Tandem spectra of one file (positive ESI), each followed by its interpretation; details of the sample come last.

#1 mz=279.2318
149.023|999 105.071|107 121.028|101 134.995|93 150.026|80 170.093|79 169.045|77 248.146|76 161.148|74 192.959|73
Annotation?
Tentative composition C18H31O2+. Much of the strong signal is not assigned to this ion. Observed at 522 s.

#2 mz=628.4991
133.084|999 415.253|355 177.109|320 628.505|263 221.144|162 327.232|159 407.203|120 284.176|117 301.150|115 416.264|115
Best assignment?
C32H70NO10+; most likely C32H66O10 as [M+NH4]+. No structure assigned. Much of the strong signal is not assigned to this ion. Observed at 535 s.

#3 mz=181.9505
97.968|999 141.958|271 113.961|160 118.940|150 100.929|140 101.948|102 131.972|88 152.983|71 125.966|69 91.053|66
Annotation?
Likely inorganic or metal-containing ion. Observed at 1012 s.

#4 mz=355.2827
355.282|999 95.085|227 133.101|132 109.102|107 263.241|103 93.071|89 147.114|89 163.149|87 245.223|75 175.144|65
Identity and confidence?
Tentative composition C21H39O4+. Observed at 504 s.

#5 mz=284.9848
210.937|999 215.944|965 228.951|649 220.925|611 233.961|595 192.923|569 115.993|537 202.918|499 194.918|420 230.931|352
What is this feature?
Unknown. Observed at 869 s.

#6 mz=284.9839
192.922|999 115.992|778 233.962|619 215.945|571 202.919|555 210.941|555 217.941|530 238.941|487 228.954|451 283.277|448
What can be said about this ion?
Neutral losses: C2H6O to 238.941. Observed at 888 s.

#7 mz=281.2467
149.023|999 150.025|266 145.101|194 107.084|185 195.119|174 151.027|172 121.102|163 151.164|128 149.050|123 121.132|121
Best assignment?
Tentative composition C18H33O2+. Much of the strong signal is not assigned to this ion. Observed at 481 s.

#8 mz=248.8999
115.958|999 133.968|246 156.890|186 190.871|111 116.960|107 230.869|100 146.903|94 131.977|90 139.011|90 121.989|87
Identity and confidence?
Likely inorganic or metal-containing ion. This scan alone may not settle the call. Observed at 1004 s.

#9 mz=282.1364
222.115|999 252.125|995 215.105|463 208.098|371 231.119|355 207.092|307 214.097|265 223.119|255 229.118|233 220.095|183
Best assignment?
Neutral losses: CH2O to 252.125, C2H4O2 to 222.115. Tentative formulas, best first: C14H21ClN3O+ (52% of fragment height). Observed at 546 s.

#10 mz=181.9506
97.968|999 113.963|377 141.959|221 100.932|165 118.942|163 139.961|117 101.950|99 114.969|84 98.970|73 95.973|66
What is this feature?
Likely inorganic or metal-containing ion. Observed at 1006 s.

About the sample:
Species: Homo sapiens
Instrument: maXis
Preparation in this study: C18 reversed-phase LC-MS/MS, positive polarity, maXis instrument.
Run details: clinical group: inflammatory bowel disease; material: stool; method: C18 LC-MS/MS, positive mode, maXis
Title: IBD Biobank Stool Samples - C18-LC-MS/MS Positive Polarity
Keywords: Human, IBD, Stool
